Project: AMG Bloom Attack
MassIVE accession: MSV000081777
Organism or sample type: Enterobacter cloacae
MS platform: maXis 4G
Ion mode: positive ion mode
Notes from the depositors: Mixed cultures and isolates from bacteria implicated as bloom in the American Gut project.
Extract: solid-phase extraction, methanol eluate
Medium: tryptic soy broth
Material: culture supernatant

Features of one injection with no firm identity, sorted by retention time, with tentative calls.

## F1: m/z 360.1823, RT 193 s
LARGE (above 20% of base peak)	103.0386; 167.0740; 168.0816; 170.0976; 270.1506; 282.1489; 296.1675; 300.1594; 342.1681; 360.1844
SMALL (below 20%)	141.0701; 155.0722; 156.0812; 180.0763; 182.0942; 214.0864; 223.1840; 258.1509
Losses from the precursor: H2O to 342.1681, C2H4O2 to 300.1594, CH2O2 + H2O to 296.1675. Fragments with one fitting formula: 156.0812 C11H10N+, 141.0701 C11H9+, 103.0386 C4H7O3+. Formula: undetermined. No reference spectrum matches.

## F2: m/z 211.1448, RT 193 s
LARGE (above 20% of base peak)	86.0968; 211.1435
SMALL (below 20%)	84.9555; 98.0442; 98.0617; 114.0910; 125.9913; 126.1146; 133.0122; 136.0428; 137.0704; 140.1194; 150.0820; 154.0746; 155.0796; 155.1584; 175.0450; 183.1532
Tentatively Cyclo(proline-leucine), CC(C)CC1NC(=O)C2CCCN2C1=O or a related isomer (C11H18N2O2, [M+H]+).

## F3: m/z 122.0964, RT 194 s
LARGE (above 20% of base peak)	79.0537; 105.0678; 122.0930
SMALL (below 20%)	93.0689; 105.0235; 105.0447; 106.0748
The ion is C8H12N+. A better scan would help confirm this.

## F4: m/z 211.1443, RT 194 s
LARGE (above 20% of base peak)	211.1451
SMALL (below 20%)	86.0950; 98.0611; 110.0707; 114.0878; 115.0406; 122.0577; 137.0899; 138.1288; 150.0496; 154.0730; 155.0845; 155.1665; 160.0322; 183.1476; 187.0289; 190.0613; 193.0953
Tentatively Cyclo(proline-leucine), CC(C)CC1NC(=O)C2CCCN2C1=O or a related isomer (C11H18N2O2, [M+H]+). Class: Carboxylic acids and derivatives.
Peak assignments: 86.0950 = C5H12N+; 98.0611 = C5H8NO+; 138.1288 = C9H16N+ (loss of C2H3NO2); 183.1476 = C10H19N2O+ (loss of CO); 211.1451 = C11H19N2O2+ (precursor)
Chance of each structure for C11H18N2O2 [M+H]+: 0.43 Cyclo(proline-leucine), CC(C)CC1NC(=O)C2CCCN2C1=O; 0.07 CCCCC1NC(=O)C2CCCN2C1=O; 0.50 none of these

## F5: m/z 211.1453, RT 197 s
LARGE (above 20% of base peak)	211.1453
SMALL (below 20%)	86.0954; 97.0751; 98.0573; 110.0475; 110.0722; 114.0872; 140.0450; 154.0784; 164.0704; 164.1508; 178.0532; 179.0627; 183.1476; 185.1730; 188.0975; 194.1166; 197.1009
Likely formula C11H18N2O2 ([M+H]+, ion C11H19N2O2+). Class: Carboxylic acids and derivatives.
Peak assignments: 86.0954 = C5H12N+; 97.0751 = C5H9N2+; 183.1476 = C10H19N2O+ (loss of CO); 194.1166 = C11H16NO2+ (loss of NH3); 211.1453 = C11H19N2O2+ (precursor)
Chance of each structure for C11H18N2O2 [M+H]+: 0.34 Cyclo(proline-leucine), CC(C)CC1NC(=O)C2CCCN2C1=O; 0.05 CCCCC1NC(=O)C2CCCN2C1=O; 0.61 none of these

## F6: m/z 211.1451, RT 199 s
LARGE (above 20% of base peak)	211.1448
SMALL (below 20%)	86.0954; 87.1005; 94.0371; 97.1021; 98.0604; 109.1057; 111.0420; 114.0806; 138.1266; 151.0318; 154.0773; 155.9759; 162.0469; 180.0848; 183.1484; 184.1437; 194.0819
Ion formula probably C11H19N2O2+.
Peak assignments: 86.0954 = C5H12N+; 97.1021 = C7H13+; 98.0604 = C5H8NO+; 138.1266 = C9H16N+ (loss of C2H3NO2); 183.1484 = C10H19N2O+ (loss of CO); 211.1448 = C11H19N2O2+ (precursor)
Chance of each structure for C11H18N2O2 [M+H]+: 0.10 Cyclo(proline-leucine), CC(C)CC1NC(=O)C2CCCN2C1=O; 0.90 none of these

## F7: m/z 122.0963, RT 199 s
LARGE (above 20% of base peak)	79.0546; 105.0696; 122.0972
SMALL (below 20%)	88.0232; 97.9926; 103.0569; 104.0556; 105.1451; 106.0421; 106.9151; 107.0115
The ion is C8H12N+. Class: Benzene and substituted derivatives. A better scan would help confirm this.
Peak assignments: 79.0546 = C6H7+ (loss of C2H5N); 105.0696 = C8H9+ (loss of NH3); 122.0972 = C8H12N+ (precursor)

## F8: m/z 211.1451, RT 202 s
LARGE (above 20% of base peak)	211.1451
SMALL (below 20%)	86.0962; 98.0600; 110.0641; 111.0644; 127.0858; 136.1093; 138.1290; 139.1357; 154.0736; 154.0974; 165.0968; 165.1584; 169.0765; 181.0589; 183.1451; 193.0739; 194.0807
Ion formula probably C11H19N2O2+.
